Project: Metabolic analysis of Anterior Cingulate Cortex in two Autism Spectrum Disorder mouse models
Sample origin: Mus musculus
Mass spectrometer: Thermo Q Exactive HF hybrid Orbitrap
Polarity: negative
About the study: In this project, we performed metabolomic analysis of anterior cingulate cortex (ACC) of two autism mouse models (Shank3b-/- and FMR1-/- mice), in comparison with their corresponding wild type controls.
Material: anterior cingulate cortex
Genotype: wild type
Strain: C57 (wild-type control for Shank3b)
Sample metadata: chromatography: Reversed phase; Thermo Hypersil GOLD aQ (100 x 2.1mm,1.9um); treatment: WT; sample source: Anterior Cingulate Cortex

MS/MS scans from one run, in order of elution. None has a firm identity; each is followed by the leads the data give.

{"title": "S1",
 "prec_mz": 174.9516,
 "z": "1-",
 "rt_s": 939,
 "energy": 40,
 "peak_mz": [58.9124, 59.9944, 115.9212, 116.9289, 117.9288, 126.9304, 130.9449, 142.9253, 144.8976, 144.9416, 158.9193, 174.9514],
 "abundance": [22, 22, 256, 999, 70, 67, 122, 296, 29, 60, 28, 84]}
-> Reads as inorganic or metal-containing ion.

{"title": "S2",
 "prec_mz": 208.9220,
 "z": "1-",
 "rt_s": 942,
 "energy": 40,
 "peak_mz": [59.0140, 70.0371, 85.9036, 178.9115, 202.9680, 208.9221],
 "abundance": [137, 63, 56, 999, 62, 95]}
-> Reads as inorganic or metal-containing ion. A better scan would help confirm this.

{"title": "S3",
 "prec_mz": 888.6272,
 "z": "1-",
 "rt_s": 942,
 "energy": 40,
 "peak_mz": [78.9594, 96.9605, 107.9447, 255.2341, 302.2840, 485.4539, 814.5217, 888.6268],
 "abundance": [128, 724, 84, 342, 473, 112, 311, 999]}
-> Ion C48H90NO11S-, likely [M-H]- of C48H91NO11S; structure open. A better scan would help confirm this.
Peak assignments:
  m/z 96.9605 HO4S-
  m/z 255.2341 C16H31O2-
  m/z 888.6268 C48H90NO11S- precursor
